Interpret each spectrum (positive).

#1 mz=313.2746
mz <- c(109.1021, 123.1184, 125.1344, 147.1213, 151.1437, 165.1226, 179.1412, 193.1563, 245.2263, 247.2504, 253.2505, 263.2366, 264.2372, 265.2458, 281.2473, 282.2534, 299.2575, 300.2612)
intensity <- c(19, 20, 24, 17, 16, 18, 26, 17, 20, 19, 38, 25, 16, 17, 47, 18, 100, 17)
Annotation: Precursor loses CH4O to 281.2473, C2H4O2 to 253.2505. Best ion formula, uncertain: C19H37O3+. Confidence 0.79. It comes off at 734 s.
Possible structures for C19H36O3 [M+H]+ (probability): methyl 8-(5-hexyloxolan-2-yl)octanoate, CCCCCCC1CCC(CCCCCCCC(=O)OC)O1: 0.10 | Methyl 12-oxooctadecanoate, CCCCCCC(=O)CCCCCCCCCCC(=O)OC: 0.05 | Methyl 10-oxooctadecanoate, CCCCCCCCC(=O)CCCCCCCCC(=O)OC: 0.04 | other: 0.81

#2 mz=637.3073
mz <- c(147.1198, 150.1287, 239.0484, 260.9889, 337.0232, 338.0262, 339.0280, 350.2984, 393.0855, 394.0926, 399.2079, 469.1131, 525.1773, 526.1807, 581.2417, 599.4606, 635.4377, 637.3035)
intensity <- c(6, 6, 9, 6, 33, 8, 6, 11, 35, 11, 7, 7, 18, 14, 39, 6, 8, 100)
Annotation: Precursor loses C4H8 to 581.2417. Ion C33H51O8P2+, likely [M+H]+ of C33H50O8P2; structure open. This scan alone may not settle the call. Confidence 0.74. It comes off at 736 s.
Possible structures for C33H50O8P2 [M+H]+ (probability): CC(C)(C)c1ccc(OP2(=O)OCC3(CO2)COP(=O)(Oc2ccc(C(C)(C)C)cc2C(C)(C)C)OC3)c(C(C)(C)C)c1: 0.35 | other: 0.65

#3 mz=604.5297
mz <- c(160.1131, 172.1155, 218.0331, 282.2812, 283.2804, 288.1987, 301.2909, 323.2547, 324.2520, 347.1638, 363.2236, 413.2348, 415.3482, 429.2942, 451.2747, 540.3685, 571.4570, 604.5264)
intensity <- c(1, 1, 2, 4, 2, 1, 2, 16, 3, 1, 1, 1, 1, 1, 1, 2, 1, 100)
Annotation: Tentatively the lipid Cer 36:1;O3 (C36H71NO4, [M+Na]+). This ion alone may not settle the call. Confidence 0.50. It comes off at 737 s.

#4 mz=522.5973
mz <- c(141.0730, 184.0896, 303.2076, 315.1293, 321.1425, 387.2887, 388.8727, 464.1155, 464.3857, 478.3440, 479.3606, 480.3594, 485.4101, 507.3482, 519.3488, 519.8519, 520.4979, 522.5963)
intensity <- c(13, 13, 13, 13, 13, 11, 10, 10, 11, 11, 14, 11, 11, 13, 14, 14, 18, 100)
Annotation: Best ion formula, uncertain: C36H76N+. This scan alone may not settle the call. Much of the strong signal is not assigned to this ion. It comes off at 740 s.

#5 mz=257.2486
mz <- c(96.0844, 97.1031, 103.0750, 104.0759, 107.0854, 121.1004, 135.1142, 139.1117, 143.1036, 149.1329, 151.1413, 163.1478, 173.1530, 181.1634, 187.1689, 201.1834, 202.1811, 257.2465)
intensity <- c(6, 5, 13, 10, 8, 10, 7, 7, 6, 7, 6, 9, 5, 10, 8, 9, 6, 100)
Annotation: Precursor loses C4H8 to 201.1834. Assigned ions: 121.1004 C9H13+, 103.0750 C5H11O2+. Composition C16H33O2+; not identified further. It comes off at 742 s.

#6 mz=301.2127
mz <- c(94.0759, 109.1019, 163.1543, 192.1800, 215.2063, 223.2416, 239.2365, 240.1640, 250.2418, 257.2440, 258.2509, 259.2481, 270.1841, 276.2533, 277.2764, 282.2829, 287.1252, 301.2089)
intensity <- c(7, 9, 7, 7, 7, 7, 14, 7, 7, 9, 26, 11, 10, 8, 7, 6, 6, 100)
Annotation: Small ions: 163.1543 C6H19N4O+, 109.1019 C8H13+. No confident formula. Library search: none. It comes off at 742 s.

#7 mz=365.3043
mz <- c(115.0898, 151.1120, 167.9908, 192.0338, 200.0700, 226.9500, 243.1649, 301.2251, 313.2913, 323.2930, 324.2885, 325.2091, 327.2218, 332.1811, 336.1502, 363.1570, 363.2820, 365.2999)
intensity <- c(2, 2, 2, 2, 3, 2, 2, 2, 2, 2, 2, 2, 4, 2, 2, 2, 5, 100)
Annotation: Precursor loses C2H2O to 323.2930. Best ion formula, uncertain: C21H42NaO3+. This ion alone may not settle the call. It comes off at 742 s.

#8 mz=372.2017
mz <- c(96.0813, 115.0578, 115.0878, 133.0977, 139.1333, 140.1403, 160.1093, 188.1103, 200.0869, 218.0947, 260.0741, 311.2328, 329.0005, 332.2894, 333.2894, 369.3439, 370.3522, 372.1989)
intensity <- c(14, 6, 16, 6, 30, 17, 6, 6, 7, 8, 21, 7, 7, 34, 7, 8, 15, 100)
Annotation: Small ions: 115.0878 C5H11N2O+, 96.0813 C6H10N+. No confident formula. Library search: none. It comes off at 743 s.

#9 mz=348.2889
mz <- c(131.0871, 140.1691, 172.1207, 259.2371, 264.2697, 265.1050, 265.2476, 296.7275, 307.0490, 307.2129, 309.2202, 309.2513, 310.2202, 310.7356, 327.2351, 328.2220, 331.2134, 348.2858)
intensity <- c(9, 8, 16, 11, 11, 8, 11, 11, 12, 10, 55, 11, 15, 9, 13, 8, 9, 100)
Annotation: Best ion formula, uncertain: C20H39NNaO2+. This ion alone may not settle the call. It comes off at 744 s.

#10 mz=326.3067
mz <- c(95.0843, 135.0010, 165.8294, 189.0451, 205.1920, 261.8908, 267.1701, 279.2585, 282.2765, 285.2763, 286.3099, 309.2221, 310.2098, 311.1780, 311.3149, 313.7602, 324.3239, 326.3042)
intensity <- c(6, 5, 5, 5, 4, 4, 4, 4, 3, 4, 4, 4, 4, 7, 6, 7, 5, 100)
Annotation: Best ion formula, uncertain: C20H40NO2+. It comes off at 745 s.

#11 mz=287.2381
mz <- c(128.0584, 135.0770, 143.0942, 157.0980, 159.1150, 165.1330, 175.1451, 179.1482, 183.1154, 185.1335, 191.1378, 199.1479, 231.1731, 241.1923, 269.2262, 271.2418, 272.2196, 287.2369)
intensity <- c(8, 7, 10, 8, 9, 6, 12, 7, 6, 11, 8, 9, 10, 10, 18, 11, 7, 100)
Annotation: Precursor loses H2O to 269.2262, C2H6O to 241.1923, C4H8 to 231.1731. Composition C20H31O+; not identified further. It comes off at 745 s.

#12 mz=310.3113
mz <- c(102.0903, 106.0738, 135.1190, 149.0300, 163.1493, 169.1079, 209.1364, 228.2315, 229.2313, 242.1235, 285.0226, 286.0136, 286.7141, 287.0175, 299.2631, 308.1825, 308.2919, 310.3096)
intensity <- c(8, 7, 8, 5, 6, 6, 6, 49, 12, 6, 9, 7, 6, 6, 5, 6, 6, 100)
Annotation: Best ion formula, uncertain: C20H40NO+. This scan alone may not settle the call. It comes off at 745 s.

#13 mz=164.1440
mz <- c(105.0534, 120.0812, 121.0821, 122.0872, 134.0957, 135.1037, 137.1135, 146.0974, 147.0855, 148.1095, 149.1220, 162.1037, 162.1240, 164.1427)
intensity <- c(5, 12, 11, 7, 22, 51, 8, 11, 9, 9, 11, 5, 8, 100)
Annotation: Ion C11H18N+, likely [M+H]+ of C11H17N; structure open. This scan alone may not settle the call. Confidence 0.91. It comes off at 745 s.

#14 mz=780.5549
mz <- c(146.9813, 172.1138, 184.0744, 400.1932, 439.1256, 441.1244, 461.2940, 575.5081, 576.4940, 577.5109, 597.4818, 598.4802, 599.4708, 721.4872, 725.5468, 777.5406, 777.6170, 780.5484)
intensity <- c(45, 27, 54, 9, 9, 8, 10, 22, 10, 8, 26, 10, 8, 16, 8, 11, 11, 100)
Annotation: Best ion formula, uncertain: C42H80NNaO8P+. Confidence 0.52. It comes off at 752 s.

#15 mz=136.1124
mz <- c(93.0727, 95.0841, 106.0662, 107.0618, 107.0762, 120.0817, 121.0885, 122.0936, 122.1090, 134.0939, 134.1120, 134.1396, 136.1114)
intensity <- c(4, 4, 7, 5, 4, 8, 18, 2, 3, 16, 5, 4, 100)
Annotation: Composition C9H14N+; not identified further. This scan alone may not settle the call. It comes off at 758 s.

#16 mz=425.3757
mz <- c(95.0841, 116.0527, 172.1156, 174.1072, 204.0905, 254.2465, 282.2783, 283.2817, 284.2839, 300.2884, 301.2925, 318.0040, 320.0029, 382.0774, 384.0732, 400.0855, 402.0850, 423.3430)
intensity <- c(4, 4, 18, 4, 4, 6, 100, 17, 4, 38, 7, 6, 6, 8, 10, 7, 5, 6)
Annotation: Ion C25H49N2O3+, likely [M+H]+ of C25H48N2O3; structure open. Confidence 0.73. It comes off at 762 s.

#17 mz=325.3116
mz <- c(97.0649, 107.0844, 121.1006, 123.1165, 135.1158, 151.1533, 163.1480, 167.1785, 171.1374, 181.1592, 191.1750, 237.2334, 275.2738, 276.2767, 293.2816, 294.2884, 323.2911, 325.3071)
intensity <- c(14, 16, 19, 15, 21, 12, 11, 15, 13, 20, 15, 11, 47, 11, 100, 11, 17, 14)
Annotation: Precursor loses CH4O to 293.2816. Tentatively the lipid FA 20:1 methyl ester (C21H40O2, [M+H]+). Confidence 0.55. It comes off at 763 s.

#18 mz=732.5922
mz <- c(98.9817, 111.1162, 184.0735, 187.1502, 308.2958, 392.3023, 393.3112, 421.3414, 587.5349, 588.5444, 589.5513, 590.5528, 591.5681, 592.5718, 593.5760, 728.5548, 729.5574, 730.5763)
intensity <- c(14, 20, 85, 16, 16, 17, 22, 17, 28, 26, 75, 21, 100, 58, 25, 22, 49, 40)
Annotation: Precursor loses C2H8NO4P to 591.5681. Best ion formula, uncertain: C41H83NO7P+. Confidence 0.57. It comes off at 766 s.

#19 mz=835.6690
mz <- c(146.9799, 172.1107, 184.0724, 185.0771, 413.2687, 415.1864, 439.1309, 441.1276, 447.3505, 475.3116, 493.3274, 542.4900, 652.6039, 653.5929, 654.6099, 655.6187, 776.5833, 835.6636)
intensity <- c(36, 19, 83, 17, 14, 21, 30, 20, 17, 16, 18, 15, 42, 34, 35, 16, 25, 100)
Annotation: Best ion formula, uncertain: C49H92N2O6P+. This scan alone may not settle the call. Confidence 0.67. It comes off at 766 s.

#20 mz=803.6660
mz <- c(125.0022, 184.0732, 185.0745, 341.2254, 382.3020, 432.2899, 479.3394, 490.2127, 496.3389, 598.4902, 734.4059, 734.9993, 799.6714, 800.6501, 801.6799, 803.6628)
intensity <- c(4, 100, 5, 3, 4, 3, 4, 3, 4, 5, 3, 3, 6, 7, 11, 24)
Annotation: Best ion formula, uncertain: C45H92N2O7P+. Confidence 0.57. It comes off at 767 s.

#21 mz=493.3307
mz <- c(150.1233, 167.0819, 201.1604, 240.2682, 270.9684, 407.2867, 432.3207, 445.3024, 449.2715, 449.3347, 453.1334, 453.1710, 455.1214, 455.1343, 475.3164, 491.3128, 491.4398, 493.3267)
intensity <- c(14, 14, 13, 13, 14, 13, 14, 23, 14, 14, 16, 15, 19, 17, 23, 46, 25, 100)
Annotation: Precursor loses H2O to 475.3164, CO2 to 449.3347. No confident formula. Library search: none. It comes off at 770 s.

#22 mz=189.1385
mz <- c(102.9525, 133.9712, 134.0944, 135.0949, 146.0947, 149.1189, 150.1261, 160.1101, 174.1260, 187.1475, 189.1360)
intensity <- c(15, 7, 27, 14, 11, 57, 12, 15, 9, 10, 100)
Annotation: Ion C12H17N2+, likely [M+H]+ of C12H16N2; structure open. This scan alone may not settle the call. Confidence 0.79. It comes off at 770 s.

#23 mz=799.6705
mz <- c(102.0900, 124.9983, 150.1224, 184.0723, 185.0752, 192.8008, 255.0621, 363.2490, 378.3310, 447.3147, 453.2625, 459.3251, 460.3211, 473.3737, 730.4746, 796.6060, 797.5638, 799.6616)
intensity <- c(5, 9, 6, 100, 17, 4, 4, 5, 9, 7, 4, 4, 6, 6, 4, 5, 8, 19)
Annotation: Fragment formulas: 473.3737 C27H54O4P+, 460.3211 C24H47NO5P+, 459.3251 C25H48O5P+, 184.0723 C5H15NO4P+, 102.0900 C5H12NO+. Likely the lipid SM 41:2;O2 (C46H91N2O6P, [M+H]+). Confidence 0.81. It comes off at 770 s.

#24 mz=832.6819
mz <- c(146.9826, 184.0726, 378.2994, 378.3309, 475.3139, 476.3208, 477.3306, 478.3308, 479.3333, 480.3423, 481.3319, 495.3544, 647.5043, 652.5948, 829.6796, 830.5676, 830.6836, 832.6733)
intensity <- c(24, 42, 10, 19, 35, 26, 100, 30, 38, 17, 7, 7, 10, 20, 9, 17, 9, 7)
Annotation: Tentatively the lipid PC 39:0 (C47H94NO8P, [M+H]+). Confidence 0.57. It comes off at 773 s.

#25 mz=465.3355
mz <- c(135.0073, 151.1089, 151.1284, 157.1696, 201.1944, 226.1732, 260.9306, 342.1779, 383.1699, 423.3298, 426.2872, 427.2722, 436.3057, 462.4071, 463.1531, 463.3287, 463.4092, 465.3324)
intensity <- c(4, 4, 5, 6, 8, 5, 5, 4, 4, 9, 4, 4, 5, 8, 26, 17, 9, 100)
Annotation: Small ions: 157.1696 C9H21N2+. No confident formula. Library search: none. It comes off at 773 s.

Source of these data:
Source given for the study: mixed oral bacterial isolates
MS platform: maXis
Preparation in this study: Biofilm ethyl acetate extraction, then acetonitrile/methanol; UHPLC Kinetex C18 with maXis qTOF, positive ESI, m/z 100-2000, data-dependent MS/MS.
Material: biofilm extract
Data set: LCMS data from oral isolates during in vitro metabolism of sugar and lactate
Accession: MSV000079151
